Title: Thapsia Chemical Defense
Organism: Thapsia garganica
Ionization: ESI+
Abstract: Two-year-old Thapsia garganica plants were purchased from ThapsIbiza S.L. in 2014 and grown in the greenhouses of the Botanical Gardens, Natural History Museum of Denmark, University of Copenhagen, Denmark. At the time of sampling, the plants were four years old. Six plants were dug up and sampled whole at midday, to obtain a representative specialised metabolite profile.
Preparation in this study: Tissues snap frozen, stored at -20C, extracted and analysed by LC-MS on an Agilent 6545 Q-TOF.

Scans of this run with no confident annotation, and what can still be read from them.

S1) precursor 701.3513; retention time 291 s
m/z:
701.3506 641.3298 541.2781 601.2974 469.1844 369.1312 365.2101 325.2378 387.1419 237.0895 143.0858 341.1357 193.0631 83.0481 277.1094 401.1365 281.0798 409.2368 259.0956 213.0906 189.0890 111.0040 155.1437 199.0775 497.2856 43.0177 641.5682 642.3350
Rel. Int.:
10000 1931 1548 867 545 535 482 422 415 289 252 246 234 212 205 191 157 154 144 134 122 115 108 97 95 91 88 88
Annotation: Ion C36H54NaO12+, likely [M+Na]+ of C36H54O12; structure open. (p = 0.89).
Assigned peaks: 43.0177 = C2H3O+; 83.0481 = C5H7O+; 111.0040 = C3H4NaO3+; 143.0858 = C11H11+; 155.1437 = C10H19O+; 213.0906 = C14H13O2+; 259.0956 = C15H15O4+; 281.0798 = C17H13O4+; 325.2378 = C19H33O4+; 409.2368 = C26H33O4+; 469.1844 = C24H30NaO8+; 701.3506 = precursor
Ranked candidates for C36H54O12 [M+Na]+: CC=C(C)C(=O)OC1C(C)=C2C(C1OC(=O)CCCCCCCCC)C(C)(OC(C)=O)CC(OC(=O)CCC)C1(O)C2OC(=O)C1(C)O (in silico) (0.11); CC=C(C)C(=O)OC1C(C)=C2C(C1OC(=O)CCCCCCC)C(C)(OC(=O)CCC)CC(OC(=O)CCC)C1(O)C2OC(=O)C1(C)O (0.09); CC=C(C)C(=O)OC1C(C)=C2C(C1OC(=O)CCCCC(C)CC)C(C)(OC(C)=O)CC(OC(=O)C(C)CC)C1(O)C2OC(=O)C1(C)O (0.06); not listed (0.74)

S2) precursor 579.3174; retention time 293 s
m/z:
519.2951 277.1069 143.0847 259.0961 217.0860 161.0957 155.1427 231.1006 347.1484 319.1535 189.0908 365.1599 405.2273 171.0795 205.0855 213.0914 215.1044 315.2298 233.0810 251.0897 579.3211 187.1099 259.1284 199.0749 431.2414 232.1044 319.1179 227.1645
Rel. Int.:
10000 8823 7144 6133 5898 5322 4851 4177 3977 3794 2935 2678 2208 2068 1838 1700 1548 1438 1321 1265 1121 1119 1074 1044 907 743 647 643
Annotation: Ion C31H47O10+, likely [M+H]+ of C31H46O10; structure open. (p = 0.76).
Assigned peaks: 143.0847 = C11H11+; 155.1427 = C10H19O+; 161.0957 = C11H13O+; 171.0795 = C12H11O+; 187.1099 = C13H15O+; 189.0908 = C12H13O2+; 199.0749 = C13H11O2+; 205.0855 = C12H13O3+; 213.0914 = C14H13O2+; 215.1044 = C14H15O2+; 217.0860 = C13H13O3+; 227.1645 = C13H23O3+; 231.1006 = C14H15O3+; 233.0810 = C13H13O4+; 251.0897 = C13H15O5+; 259.0961 = C15H15O4+; 277.1069 = C15H17O5+; 315.2298 = C21H31O2+; 319.1179 = C17H19O6+; 319.1535 = C18H23O5+; 347.1484 = C19H23O6+; 365.1599 = C19H25O7+; 405.2273 = C23H33O6+ (loss of C8H14O4); 431.2414 = C25H35O6+ (loss of C6H12O4); 519.2951 = C29H43O8+ (loss of C2H4O2); 579.3211 = precursor

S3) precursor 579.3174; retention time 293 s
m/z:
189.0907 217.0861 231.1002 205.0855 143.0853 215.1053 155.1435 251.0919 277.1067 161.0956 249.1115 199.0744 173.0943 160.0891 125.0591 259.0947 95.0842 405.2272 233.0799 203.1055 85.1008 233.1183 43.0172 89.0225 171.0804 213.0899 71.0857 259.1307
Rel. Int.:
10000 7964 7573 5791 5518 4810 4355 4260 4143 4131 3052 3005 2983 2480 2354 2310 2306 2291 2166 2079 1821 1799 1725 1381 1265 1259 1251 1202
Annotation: Low-mass fragments fit 155.1435 C10H19O+, 143.0853 C11H11+, 89.0225 C3H5O3+, 85.1008 C6H13+, 71.0857 C5H11+, 43.0172 C2H3O+. Tentative formulas, best first: C31H47O10+ 0.26. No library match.

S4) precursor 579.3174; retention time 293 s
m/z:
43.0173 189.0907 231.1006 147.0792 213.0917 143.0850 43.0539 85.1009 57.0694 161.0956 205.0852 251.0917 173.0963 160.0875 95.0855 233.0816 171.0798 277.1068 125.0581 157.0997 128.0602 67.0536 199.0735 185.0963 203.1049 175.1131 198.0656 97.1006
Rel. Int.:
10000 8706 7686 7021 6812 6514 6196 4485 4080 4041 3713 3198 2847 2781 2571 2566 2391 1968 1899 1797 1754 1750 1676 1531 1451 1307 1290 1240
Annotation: Tentative composition C31H47O10+. (p = 0.77).
Assigned peaks: 43.0173 = C2H3O+; 43.0539 = C3H7+; 57.0694 = C4H9+; 67.0536 = C5H7+; 85.1009 = C6H13+; 95.0855 = C7H11+; 97.1006 = C7H13+; 125.0581 = C7H9O2+; 143.0850 = C11H11+; 147.0792 = C10H11O+; 157.0997 = C12H13+; 160.0875 = C11H12O+•; 161.0956 = C11H13O+; 171.0798 = C12H11O+; 173.0963 = C12H13O+; 185.0963 = C13H13O+; 189.0907 = C12H13O2+; 198.0656 = C13H10O2+•; 199.0735 = C13H11O2+; 203.1049 = C13H15O2+; 205.0852 = C12H13O3+; 213.0917 = C14H13O2+; 231.1006 = C14H15O3+; 233.0816 = C13H13O4+; 251.0917 = C13H15O5+; 277.1068 = C15H17O5+

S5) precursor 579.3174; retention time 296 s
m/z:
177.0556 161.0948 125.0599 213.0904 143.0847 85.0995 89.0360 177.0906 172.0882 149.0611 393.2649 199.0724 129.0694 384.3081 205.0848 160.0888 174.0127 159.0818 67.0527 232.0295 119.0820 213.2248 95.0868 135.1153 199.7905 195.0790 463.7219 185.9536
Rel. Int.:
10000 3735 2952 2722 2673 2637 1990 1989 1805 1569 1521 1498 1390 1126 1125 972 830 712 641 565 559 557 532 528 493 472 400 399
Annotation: Ion C31H47O10+, likely [M+H]+ of C31H46O10; structure open. This scan alone may not settle the call. (p = 0.72).
Assigned peaks: 125.0599 = C7H9O2+; 129.0694 = C10H9+; 135.1153 = C10H15+; 143.0847 = C11H11+; 161.0948 = C11H13O+; 172.0882 = C12H12O+•; 177.0906 = C11H13O2+; 195.0790 = C14H11O+; 205.0848 = C12H13O3+; 213.0904 = C14H13O2+; 393.2649 = C23H37O5+ (loss of C8H10O5)

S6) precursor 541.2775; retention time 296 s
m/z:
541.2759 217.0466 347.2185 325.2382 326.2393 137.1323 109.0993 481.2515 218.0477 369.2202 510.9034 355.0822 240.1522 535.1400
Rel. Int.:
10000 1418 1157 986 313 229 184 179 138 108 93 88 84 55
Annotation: Tentative composition C29H42NaO8+. (p = 0.61).
Assigned peaks: 137.1323 = C10H17+; 217.0466 = C10H10NaO4+; 325.2382 = C19H33O4+; 369.2202 = C27H29O+ (loss of C2H13NaO7); 481.2515 = C27H38NaO6+ (loss of C2H4O2); 541.2759 = precursor

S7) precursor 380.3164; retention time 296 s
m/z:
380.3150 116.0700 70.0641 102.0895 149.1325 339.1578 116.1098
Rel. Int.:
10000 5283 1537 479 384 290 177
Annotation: Tentatively the lipid FA 18:1 amide of proline (C23H41NO3, [M+H]+). (p = 0.59).
Assigned peaks: 70.0641 = C4H8N+; 116.0700 = C5H10NO2+; 149.1325 = C11H17+; 380.3150 = precursor

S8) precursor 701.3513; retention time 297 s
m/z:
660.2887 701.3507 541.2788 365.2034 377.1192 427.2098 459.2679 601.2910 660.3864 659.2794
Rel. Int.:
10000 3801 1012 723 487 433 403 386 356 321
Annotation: Tentative composition C36H54NaO12+. This scan alone may not settle the call. Some main peaks are unassigned, so the spectrum may be mixed.

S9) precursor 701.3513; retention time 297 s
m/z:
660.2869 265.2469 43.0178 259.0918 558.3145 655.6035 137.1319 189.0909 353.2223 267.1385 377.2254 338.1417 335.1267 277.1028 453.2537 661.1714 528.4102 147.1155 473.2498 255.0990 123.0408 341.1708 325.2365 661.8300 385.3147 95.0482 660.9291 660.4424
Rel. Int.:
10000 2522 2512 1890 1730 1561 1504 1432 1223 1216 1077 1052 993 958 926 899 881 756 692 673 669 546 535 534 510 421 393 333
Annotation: Tentative composition C36H54NaO12+. This scan alone may not settle the call. Some main peaks are unassigned, so the spectrum may be mixed.

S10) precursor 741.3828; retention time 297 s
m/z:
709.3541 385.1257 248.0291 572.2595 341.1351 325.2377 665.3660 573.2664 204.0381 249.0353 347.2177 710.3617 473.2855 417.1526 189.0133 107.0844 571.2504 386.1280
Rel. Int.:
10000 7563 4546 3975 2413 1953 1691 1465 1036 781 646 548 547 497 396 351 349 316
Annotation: Tentative composition C39H58NaO12+. (p = 0.66).
Assigned peaks: 204.0381 = C9H9NaO4+•; 325.2377 = C19H33O4+; 347.2177 = C19H32NaO4+; 709.3541 = C38H54NaO11+ (loss of CH4O)

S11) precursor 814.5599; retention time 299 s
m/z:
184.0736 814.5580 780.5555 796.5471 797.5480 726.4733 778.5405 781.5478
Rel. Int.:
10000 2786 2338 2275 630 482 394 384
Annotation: Tentative composition C44H81NO10P+. Class: Glycerophospholipids. (p = 0.83).
Assigned peaks: 184.0736 = C5H15NO4P+; 726.4733 = C39H69NO9P+ (loss of C5H12O); 796.5471 = C44H79NO9P+ (loss of H2O); 814.5580 = precursor

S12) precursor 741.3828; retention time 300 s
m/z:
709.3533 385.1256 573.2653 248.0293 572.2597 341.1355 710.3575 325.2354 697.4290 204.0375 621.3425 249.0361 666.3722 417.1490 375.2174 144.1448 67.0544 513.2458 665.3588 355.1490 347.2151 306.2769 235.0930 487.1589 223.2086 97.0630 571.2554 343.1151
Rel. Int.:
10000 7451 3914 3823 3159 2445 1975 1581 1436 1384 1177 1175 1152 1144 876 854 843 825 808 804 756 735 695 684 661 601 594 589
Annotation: Tentative composition C39H58NaO12+. (p = 0.66).
Assigned peaks: 67.0544 = C5H7+; 97.0630 = C4H10NaO+; 204.0375 = C9H9NaO4+•; 235.0930 = C11H16NaO4+; 249.0361 = C10H10NaO6+; 375.2174 = C22H31O5+; 417.1490 = C20H26NaO8+; 571.2554 = C31H39O10+ (loss of C8H19NaO2); 621.3425 = C37H49O8+ (loss of C2H9NaO4); 665.3588 = C37H54NaO9+ (loss of C2H4O3); 709.3533 = C38H54NaO11+ (loss of CH4O)

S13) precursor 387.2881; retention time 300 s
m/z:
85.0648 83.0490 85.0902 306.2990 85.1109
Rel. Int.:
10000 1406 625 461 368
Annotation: Tentative formulas, best first: C25H39O3+ 0.35. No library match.

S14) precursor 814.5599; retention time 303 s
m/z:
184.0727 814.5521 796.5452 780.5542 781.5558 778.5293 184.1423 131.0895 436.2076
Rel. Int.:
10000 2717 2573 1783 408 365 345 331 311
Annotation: Tentative composition C44H81NO10P+. (p = 0.83).
Assigned peaks: 184.0727 = C5H15NO4P+; 796.5452 = C44H79NO9P+ (loss of H2O); 814.5521 = precursor

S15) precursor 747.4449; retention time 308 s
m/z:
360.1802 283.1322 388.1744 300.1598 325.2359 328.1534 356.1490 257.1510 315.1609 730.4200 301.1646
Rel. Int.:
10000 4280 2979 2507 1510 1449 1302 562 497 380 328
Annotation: Tentative formulas, best first: C40H63N2O11+ 0.08. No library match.

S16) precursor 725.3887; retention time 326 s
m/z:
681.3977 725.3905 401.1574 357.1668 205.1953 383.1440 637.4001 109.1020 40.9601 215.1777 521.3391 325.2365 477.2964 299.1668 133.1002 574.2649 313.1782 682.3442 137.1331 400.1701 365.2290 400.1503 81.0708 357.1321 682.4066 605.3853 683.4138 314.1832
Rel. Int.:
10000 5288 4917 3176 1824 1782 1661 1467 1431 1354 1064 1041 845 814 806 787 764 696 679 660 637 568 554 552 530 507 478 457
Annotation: Precursor loses CO2 to 681.3977. Low-mass fragments fit 137.1331 C10H17+, 133.1002 C10H13+. Formula: undetermined. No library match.

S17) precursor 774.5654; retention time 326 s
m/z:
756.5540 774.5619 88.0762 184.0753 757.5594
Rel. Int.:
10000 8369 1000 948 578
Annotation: Ion C42H81NO9P+, likely [M+H]+ of C42H80NO9P; structure open. (p = 0.75).
Assigned peaks: 88.0762 = C4H10NO+; 184.0753 = C12H10NO+; 756.5540 = C42H79NO8P+ (loss of H2O); 774.5619 = precursor

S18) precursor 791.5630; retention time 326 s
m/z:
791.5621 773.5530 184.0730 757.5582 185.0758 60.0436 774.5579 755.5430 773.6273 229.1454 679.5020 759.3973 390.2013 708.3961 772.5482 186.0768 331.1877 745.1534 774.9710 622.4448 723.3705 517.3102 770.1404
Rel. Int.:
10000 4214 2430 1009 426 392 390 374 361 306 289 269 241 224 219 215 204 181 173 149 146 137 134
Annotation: Tentative composition C42H81NO10P+. What was isolated is the M+1 isotope of that ion. (p = 0.68)

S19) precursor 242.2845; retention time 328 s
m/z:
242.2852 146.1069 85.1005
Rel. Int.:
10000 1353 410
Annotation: The ion is C16H36N+. This scan alone may not settle the call.
